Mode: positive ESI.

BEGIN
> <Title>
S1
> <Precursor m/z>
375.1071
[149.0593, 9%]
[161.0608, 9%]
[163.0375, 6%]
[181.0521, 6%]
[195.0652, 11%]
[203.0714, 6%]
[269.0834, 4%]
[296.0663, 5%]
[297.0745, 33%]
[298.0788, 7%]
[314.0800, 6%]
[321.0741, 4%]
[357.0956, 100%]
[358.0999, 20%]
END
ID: Likely formula C19H18O8 ([M+H]+, ion C19H19O8+). Estimated probability 0.86. It comes off at 2.9 min.
Peaks: 357.0956 C19H17O7+; 321.0741 C19H13O5+; 297.0745 C17H13O5+; 269.0834 C16H13O4+; 203.0714 C12H11O3+; 195.0652 C10H11O4+; 161.0608 C10H9O2+; 149.0593 C9H9O2+

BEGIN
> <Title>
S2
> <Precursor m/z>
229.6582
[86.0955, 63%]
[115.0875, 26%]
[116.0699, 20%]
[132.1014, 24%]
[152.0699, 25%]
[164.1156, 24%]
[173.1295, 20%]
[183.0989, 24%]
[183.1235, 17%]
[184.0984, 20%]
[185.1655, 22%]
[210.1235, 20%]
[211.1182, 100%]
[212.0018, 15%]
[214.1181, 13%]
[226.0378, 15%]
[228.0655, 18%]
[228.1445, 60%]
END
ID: No confident formula. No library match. It comes off at 1.7 min.

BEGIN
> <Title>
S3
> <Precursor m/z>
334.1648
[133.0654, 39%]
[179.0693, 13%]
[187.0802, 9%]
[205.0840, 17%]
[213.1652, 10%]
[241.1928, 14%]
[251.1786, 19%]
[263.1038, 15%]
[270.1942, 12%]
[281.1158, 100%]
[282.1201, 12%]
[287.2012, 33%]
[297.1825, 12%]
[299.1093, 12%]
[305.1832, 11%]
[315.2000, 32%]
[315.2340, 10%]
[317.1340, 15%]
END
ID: Tentative composition C18H24NO5+. It comes off at 2.8 min.

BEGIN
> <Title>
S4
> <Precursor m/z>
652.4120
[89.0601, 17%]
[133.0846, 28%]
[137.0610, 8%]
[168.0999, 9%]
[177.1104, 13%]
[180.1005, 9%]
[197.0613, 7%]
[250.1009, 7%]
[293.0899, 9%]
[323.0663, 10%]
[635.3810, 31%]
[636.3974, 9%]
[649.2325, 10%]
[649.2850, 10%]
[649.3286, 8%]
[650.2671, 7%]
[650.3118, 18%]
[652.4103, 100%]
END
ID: Tentative composition C28H62NO15+. It comes off at 2.7 min.

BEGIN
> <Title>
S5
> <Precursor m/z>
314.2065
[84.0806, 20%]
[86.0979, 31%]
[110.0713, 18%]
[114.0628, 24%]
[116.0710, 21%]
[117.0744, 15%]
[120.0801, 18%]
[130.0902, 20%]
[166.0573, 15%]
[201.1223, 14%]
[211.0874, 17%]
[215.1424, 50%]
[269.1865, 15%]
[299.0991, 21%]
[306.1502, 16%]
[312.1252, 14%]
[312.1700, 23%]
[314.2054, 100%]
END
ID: Mass differences fit CH3NO to 269.1865. Small ions: 116.0710 C5H10NO2+, 86.0979 C5H12N+, 84.0806 C5H10N+. No confident formula. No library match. It comes off at 1.7 min.

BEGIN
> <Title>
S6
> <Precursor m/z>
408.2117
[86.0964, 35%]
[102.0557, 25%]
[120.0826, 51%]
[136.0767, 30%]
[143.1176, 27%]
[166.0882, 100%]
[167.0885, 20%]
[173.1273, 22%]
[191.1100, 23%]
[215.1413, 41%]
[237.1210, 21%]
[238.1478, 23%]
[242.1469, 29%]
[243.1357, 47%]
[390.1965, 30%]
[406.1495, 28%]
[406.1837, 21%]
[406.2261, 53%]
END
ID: Likely formula C20H29N3O6 ([M+H]+, ion C20H30N3O6+). It comes off at 2.5 min.

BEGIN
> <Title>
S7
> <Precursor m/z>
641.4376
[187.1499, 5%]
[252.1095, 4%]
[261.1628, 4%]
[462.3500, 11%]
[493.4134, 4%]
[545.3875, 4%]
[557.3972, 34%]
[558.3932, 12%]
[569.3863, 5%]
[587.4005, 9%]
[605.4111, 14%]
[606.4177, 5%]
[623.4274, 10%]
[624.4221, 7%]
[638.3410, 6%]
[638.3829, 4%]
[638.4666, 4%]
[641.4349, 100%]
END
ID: Mass differences fit H2O to 623.4274. No confident formula. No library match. It comes off at 3.4 min.

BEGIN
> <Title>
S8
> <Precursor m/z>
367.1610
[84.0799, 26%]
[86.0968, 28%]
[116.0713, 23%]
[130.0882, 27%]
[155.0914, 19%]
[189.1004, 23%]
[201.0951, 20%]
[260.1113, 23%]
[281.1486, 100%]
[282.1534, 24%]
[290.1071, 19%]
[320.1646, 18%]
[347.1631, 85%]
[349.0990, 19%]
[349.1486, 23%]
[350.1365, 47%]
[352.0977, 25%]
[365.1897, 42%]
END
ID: Mass differences fit NH3 to 350.1365, H2O to 349.1486. Small ions: 116.0713 C5H10NO2+, 86.0968 C5H12N+, 84.0799 C5H10N+. No confident formula. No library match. It comes off at 2.0 min.

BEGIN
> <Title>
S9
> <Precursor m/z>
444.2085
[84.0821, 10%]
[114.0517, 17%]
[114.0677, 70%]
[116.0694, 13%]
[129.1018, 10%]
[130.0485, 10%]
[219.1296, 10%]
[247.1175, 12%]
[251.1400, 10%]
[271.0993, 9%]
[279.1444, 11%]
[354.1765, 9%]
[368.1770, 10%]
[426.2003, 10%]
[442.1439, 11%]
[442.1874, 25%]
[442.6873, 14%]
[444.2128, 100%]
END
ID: Mass differences fit H2O to 426.2003. Small ions: 84.0821 C5H10N+. No confident formula. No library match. It comes off at 1.9 min.

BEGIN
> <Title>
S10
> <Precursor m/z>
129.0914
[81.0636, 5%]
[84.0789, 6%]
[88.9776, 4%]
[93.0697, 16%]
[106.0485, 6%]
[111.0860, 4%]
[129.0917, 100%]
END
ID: Mass differences fit 2 H2O to 93.0697. No confident formula. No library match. It comes off at 3.3 min.

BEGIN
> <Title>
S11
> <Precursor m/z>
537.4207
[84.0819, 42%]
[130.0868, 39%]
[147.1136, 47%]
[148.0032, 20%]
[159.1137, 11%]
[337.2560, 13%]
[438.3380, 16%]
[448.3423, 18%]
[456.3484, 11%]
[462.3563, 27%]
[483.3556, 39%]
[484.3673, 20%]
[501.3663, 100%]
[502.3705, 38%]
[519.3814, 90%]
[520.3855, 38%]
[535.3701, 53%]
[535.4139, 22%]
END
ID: Small ions: 84.0819 C5H10N+. No confident formula. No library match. It comes off at 3.6 min.

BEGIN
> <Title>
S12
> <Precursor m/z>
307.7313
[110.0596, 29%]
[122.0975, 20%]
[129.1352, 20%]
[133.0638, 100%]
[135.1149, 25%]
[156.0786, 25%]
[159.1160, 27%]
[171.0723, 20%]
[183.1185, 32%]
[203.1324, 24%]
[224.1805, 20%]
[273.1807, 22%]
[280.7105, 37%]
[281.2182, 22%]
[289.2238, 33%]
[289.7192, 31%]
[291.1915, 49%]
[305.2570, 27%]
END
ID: Mass differences fit H2O to 289.7192. No confident formula. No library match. It comes off at 3.2 min.

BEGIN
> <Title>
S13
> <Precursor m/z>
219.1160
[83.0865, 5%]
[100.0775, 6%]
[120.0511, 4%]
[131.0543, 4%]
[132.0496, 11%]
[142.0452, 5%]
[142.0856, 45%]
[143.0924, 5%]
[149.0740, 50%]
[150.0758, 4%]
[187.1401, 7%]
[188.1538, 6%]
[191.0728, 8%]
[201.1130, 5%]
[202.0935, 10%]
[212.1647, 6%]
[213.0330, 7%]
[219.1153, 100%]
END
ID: Tentative composition C9H19N2O2S+. The call may need more than this one scan. Estimated probability 0.70. It comes off at 3.1 min.
Chance of each structure for C9H18N2O2S [M+H]+: CC(C)C(=O)NCCC(=O)NCCS (in silico) 10%; N-[3-oxo-3-(2-sulfanylethylamino)propyl]butanamide, CCCC(=O)NCCC(=O)NCCS 5%; not listed 85%
Peaks: 219.1153 C9H19N2O2S+ (precursor); 149.0740 C5H13N2OS+; 142.0856 C7H12NO2+; 83.0865 C6H11+

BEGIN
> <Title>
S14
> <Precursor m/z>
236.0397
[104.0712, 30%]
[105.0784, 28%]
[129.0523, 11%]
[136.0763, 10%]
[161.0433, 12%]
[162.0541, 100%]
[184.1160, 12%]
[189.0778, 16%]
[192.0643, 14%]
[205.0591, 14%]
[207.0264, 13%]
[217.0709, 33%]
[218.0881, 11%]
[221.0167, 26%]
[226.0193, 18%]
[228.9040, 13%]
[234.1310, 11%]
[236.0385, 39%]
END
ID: No confident formula. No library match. It comes off at 1.9 min.

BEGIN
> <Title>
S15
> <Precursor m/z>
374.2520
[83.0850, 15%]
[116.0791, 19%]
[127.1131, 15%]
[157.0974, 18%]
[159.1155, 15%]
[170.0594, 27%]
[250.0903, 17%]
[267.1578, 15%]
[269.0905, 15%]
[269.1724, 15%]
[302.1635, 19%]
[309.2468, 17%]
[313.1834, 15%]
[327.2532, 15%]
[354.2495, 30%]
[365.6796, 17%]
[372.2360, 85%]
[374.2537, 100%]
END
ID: Small ions: 127.1131 C8H15O+, 83.0850 C6H11+. No confident formula. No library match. It comes off at 3.3 min.

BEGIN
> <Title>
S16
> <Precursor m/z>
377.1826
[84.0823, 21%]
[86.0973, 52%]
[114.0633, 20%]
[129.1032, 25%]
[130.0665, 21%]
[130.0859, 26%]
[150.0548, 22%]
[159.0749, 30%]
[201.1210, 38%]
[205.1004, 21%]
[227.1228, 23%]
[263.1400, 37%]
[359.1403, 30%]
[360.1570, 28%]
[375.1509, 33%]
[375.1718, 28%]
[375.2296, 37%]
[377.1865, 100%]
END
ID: Mass differences fit NH3 to 360.1570. Small ions: 130.0665 C9H8N+, 129.1032 C6H13N2O+, 86.0973 C5H12N+. No confident formula. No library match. It comes off at 2.0 min.

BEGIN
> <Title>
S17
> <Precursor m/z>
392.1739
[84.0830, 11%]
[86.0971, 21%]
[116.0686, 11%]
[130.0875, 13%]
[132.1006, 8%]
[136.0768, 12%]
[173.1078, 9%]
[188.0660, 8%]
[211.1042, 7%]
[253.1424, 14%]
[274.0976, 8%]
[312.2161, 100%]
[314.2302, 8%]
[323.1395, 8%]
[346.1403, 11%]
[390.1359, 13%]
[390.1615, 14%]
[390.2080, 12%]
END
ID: Mass differences fit SO3 to 312.2161. Small ions: 136.0768 C8H10NO+, 130.0875 C6H12NO2+, 86.0971 C5H12N+. No confident formula. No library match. It comes off at 2.0 min.

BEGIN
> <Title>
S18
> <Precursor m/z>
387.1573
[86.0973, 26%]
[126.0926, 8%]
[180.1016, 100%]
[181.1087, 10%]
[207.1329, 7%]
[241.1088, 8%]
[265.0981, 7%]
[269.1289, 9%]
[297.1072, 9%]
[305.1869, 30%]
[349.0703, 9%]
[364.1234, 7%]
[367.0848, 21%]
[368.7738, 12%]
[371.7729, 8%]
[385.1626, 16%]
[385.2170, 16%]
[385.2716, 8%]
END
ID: Small ions: 126.0926 C7H12NO+, 86.0973 C5H12N+. No confident formula. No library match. It comes off at 2.9 min.

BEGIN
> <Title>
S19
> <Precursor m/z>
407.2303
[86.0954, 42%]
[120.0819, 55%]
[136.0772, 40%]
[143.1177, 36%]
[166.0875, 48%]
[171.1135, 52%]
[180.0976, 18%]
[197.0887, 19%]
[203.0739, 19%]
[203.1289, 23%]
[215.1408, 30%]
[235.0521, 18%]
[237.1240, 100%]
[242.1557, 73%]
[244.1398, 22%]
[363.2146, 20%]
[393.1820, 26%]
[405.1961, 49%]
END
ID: Small ions: 136.0772 C8H10NO+, 120.0819 C8H10N+, 86.0954 C5H12N+. No confident formula. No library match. It comes off at 2.6 min.

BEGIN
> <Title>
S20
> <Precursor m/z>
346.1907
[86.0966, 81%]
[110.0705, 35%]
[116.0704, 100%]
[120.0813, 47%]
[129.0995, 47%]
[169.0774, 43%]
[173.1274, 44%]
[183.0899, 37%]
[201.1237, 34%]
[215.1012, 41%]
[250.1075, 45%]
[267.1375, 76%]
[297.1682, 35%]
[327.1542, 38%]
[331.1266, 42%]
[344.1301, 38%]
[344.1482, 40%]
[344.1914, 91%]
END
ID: Small ions: 120.0813 C8H10N+, 116.0704 C5H10NO2+, 86.0966 C5H12N+. No confident formula. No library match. It comes off at 2.1 min.

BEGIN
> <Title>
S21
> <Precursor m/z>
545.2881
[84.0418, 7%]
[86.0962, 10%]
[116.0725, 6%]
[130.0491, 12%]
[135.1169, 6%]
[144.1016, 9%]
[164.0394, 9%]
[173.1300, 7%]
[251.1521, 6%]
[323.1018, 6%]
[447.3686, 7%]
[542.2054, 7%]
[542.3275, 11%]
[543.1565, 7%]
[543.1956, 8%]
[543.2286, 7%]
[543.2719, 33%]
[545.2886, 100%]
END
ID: Small ions: 135.1169 C10H15+, 86.0962 C5H12N+. No confident formula. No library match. It comes off at 3.2 min.

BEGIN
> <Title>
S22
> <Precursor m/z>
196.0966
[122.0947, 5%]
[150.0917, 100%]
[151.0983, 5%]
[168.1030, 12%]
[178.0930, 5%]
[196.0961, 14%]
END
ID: Tentative composition C10H14NO3+. The call may need more than this one scan. Estimated probability 0.58. It comes off at 2.9 min.
Peaks: 196.0961 C10H14NO3+ (precursor); 168.1030 C9H14NO2+; 150.0917 C9H12NO+

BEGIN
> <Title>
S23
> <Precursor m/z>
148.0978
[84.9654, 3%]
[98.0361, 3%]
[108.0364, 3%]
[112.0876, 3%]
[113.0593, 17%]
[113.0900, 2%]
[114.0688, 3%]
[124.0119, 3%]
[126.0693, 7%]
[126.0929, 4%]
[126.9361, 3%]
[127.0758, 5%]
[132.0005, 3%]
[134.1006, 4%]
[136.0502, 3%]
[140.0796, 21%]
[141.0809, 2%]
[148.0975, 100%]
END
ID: No confident formula. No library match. It comes off at 1.7 min.

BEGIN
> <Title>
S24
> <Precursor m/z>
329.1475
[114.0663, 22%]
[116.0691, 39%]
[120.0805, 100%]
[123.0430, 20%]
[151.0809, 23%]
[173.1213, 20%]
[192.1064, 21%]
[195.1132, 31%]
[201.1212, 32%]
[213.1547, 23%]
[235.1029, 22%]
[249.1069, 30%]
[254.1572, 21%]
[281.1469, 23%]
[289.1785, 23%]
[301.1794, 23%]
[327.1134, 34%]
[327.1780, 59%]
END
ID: No confident formula. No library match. It comes off at 2.0 min.

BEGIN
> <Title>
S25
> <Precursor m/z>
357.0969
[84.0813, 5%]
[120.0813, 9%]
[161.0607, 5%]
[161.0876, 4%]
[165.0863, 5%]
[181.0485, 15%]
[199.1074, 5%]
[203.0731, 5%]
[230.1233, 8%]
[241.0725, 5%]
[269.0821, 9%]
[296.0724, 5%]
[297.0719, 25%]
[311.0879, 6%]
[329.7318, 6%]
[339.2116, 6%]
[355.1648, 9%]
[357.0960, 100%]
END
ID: Small ions: 120.0813 C8H10N+, 84.0813 C5H10N+. No confident formula. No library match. It comes off at 3.0 min.

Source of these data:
Organism: Mus musculus
Instrument: maXis
Material: cecum
Treatment: poly I:C, Streptococcus
Title: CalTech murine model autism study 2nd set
